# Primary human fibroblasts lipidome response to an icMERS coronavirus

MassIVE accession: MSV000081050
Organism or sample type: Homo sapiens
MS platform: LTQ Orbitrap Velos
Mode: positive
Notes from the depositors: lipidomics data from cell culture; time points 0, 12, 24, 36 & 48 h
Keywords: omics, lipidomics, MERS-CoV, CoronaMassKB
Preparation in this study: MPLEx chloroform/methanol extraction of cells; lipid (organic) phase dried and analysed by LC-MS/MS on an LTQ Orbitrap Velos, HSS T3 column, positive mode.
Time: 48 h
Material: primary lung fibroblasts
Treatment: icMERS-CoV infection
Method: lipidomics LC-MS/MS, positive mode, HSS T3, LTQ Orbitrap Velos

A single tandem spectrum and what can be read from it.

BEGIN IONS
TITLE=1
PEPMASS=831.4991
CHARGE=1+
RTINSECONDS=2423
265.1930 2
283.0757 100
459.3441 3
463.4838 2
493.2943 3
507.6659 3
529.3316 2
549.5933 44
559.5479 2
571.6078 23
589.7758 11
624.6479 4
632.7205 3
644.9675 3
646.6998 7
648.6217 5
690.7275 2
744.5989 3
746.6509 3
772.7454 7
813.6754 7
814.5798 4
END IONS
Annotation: Ion formula probably C48H72NaO10+.
